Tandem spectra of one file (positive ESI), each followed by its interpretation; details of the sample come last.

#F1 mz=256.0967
strong (>30%): 182.0965 [C13H12N+ (C2H2O3 lost)] 210.0914 [C14H12NO+ (CH2O2 lost)] 228.1019 [C14H14NO2+ (CO lost)]
medium (5-30%): 183.0999 211.0948 212.0916 229.1053
weak (<5%): 192.0654 [C10H10NO3+ (C5H4 lost)] 192.9621 215.9776 234.9515 256.0962 [C15H14NO3+ precursor]
-> Best ion formula, uncertain: C15H14NO3+. Estimated probability 0.77. RT = 21.4 min

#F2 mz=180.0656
strong (>30%): 108.0447 [C6H6NO+ (C3H4O2 lost)] 134.0601 [C8H8NO+ (CH2O2 lost)] 152.0706 [C8H10NO2+ (CO lost)] 180.0655 [C9H10NO3+ precursor]
medium (5-30%): 56.9656 97.9917 105.0339 [C7H5O+ (C2H5NO2 lost)] 106.0655 [C7H8N+ (C2H2O3 lost)] 109.0480 153.0741 162.0912
weak (<5%): 116.0021 135.0638 136.0758
-> Likely formula C9H9NO3 ([M+H]+, ion C9H10NO3+). Estimated probability 0.90. RT = 21.5 min

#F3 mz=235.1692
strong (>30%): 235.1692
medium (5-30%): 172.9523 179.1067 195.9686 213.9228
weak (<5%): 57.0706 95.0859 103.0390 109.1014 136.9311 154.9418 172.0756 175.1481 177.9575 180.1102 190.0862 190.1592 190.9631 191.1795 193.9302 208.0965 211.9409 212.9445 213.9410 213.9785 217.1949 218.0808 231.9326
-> Fragments with one fitting formula: 109.1014 C8H13+, 95.0859 C7H11+. RT = 21.5 min

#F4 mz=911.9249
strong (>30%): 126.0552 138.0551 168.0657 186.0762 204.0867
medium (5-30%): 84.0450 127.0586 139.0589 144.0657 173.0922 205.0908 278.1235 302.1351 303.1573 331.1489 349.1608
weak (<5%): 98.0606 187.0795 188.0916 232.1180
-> Fragments with one fitting formula: 173.0922 C7H13N2O3+, 168.0657 C8H10NO3+, 144.0657 C6H10NO3+, 138.0551 C7H8NO2+, 126.0552 C6H8NO2+, 84.0450 C4H6NO+. RT = 21.5 min

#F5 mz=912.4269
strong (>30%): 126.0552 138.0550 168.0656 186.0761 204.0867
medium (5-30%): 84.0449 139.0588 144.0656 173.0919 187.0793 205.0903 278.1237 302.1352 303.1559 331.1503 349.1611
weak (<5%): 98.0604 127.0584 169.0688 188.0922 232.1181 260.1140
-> Fragments with one fitting formula: 173.0919 C7H13N2O3+, 168.0656 C8H10NO3+, 144.0656 C6H10NO3+, 138.0550 C7H8NO2+, 126.0552 C6H8NO2+, 84.0449 C4H6NO+. RT = 21.5 min

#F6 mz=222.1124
strong (>30%): 82.0657 [C5H8N+] 110.0604 [C6H8NO+] 138.0550 [C7H8NO2+ (C5H8O lost)] 148.1121 [C10H14N+ (C2H2O3 lost)] 194.1177 [C11H16NO2+ (CO lost)]
medium (5-30%): 94.0657 [C6H8N+] 113.0600 [C6H9O2+] 139.0586 149.1155 176.1070 [C11H14NO+ (CH2O2 lost)] 195.1211 196.1349 199.9966 204.1019 [C12H14NO2+ (H2O lost)] 222.1126 [C12H16NO3+ precursor]
weak (<5%): 95.0495 [C6H7O+] 111.0635 166.0498 [C8H8NO3+ (C4H8 lost)] 176.9807 177.1107 178.0860 178.1230 200.9727
-> Likely formula C12H15NO3 ([M+H]+, ion C12H16NO3+). Estimated probability 0.82. RT = 21.5 min

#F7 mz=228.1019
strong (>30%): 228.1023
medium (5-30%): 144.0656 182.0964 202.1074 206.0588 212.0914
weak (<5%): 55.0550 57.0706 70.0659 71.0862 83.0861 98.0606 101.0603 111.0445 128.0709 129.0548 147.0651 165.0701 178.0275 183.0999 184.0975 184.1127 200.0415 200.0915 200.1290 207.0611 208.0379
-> Likely formula C14H13NO2 ([M+H]+, ion C14H14NO2+). RT = 21.7 min

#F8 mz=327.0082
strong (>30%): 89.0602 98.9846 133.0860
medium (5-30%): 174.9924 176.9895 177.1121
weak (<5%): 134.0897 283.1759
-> Fragments with one fitting formula: 89.0602 C4H9O2+. RT = 21.7 min

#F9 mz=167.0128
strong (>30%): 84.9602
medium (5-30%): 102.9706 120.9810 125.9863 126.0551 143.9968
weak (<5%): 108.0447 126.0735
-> Probably not a sample metabolite as such: calcium adduct ion, CaC5H7N2O2+. Estimated probability 0.89. RT = 21.8 min

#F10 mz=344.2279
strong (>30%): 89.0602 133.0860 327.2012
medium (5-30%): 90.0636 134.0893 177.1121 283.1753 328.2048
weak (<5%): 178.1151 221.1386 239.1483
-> Fragments with one fitting formula: 133.0860 C6H13O3+, 89.0602 C4H9O2+. RT = 21.8 min

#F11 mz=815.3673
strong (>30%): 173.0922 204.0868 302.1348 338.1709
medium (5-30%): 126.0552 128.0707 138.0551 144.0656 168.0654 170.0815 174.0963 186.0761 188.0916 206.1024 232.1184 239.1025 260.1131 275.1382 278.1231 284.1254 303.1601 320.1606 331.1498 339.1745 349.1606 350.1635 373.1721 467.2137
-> Fragments with one fitting formula: 173.0922 C7H13N2O3+, 170.0815 C8H12NO3+, 168.0654 C8H10NO3+, 144.0656 C6H10NO3+, 138.0551 C7H8NO2+, 128.0707 C6H10NO2+, 126.0552 C6H8NO2+. RT = 21.8 min

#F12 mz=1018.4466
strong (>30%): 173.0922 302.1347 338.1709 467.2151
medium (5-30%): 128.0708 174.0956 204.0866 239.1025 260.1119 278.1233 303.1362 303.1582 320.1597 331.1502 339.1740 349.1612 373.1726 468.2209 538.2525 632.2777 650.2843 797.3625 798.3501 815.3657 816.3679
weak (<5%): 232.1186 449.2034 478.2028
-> Fragments with one fitting formula: 173.0922 C7H13N2O3+, 128.0708 C6H10NO2+. RT = 21.8 min

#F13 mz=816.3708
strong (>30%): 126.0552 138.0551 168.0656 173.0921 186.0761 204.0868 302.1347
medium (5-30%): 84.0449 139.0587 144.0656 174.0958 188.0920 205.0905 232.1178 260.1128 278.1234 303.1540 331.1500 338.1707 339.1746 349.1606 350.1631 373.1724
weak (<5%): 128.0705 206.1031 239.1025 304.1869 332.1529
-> Fragments with one fitting formula: 173.0921 C7H13N2O3+, 168.0656 C8H10NO3+, 144.0656 C6H10NO3+, 138.0551 C7H8NO2+, 126.0552 C6H8NO2+, 84.0449 C4H6NO+. RT = 21.9 min

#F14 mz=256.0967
strong (>30%): 182.0965 [C13H12N+ (C2H2O3 lost)] 210.0914 [C14H12NO+ (CH2O2 lost)] 228.1018 [C14H14NO2+ (CO lost)]
medium (5-30%): 183.0998 192.0653 [C10H10NO3+ (C5H4 lost)] 211.0947 212.0915 229.1052
weak (<5%): 165.0701 192.9616 215.9775 234.9509 256.0964 [C15H14NO3+ precursor]
-> Best ion formula, uncertain: C15H14NO3+. Estimated probability 0.77. RT = 21.9 min

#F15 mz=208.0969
strong (>30%): 84.9602 134.0965 [C9H12N+ (C2H2O3 lost)] 143.9969 162.0914 [C10H12NO+ (CH2O2 lost)] 208.0968 [C11H14NO3+ precursor]
medium (5-30%): 102.9706 120.9810 125.9864 135.1000 163.0949 164.0705 [C9H10NO2+ (C2H4O lost)] 164.1073 [C10H14NO+ (CO2 lost)] 180.1019 [C10H14NO2+ (CO lost)] 182.0816 [C9H12NO3+ (C2H2 lost)] 184.9694 186.9650 190.0862 [C11H12NO2+ (H2O lost)]
weak (<5%): 108.0445 181.1061 182.1179 191.0896
-> Likely formula C11H13NO3 ([M+H]+, ion C11H14NO3+). Estimated probability 0.73. RT = 22.0 min

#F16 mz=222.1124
strong (>30%): 82.0657 [C5H8N+] 110.0603 [C6H8NO+] 138.0550 [C7H8NO2+ (C5H8O lost)] 148.1121 [C10H14N+ (C2H2O3 lost)] 194.1176 [C11H16NO2+ (CO lost)]
medium (5-30%): 94.0656 [C6H8N+] 113.0600 [C6H9O2+] 139.0585 149.1156 176.1070 [C11H14NO+ (CH2O2 lost)] 195.1211 196.1348 199.9966 204.1019 [C12H14NO2+ (H2O lost)] 222.1125 [C12H16NO3+ precursor]
weak (<5%): 95.0496 [C6H7O+] 111.0638 166.0498 [C8H8NO3+ (C4H8 lost)] 176.9806 177.1108 178.0863 178.1234 200.9725
-> Likely formula C12H15NO3 ([M+H]+, ion C12H16NO3+). Estimated probability 0.82. RT = 22.0 min

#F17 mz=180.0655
strong (>30%): 108.0448 [C6H6NO+ (C3H4O2 lost)] 152.0707 [C8H10NO2+ (CO lost)] 180.0656 [C9H10NO3+ precursor]
medium (5-30%): 56.9657 97.9918 105.0339 [C7H5O+ (C2H5NO2 lost)] 106.0656 [C7H8N+ (C2H2O3 lost)] 109.0482 134.0602 [C8H8NO+ (CH2O2 lost)] 153.0744
weak (<5%): 135.0638 136.0758 [C8H10NO+ (CO2 lost)] 162.0913
-> Likely formula C9H9NO3 ([M+H]+, ion C9H10NO3+). Estimated probability 0.90. RT = 22.1 min

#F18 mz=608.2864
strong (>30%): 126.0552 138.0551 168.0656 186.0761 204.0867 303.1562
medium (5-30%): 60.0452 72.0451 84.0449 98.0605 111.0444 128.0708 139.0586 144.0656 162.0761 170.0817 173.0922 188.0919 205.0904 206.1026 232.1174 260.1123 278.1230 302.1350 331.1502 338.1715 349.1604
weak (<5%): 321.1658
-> Tentative formulas, best first: C29H42N3O11+ 0.14. Fragments with one fitting formula: 173.0922 C7H13N2O3+, 170.0817 C8H12NO3+, 168.0656 C8H10NO3+, 144.0656 C6H10NO3+, 138.0551 C7H8NO2+, 128.0708 C6H10NO2+, 126.0552 C6H8NO2+, 111.0444 C6H7O2+, 98.0605 C5H8NO+, 84.0449 C4H6NO+, 72.0451 C3H6NO+. RT = 22.2 min

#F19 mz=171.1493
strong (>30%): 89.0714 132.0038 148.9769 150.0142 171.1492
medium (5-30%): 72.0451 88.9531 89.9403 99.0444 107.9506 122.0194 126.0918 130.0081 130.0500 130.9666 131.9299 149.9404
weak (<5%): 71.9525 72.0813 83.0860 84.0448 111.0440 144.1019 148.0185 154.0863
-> Fragments with one fitting formula: 126.0918 C7H12NO+, 89.0714 C3H9N2O+, 72.0451 C3H6NO+. RT = 22.4 min

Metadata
Source: Clostridium difficile
MS platform: UHPLC dionex 3000- qExactive Focus
Medium: sporulation medium
Strain: 630Δerm
Time: 6 h exponential growth
Material: peptidoglycan muropeptides from vegetative cells
Genotype: csfV ΔpgdA ΔpgdB triple mutant
Data set: 2020 LCMS CdifficilePGs deacetylation
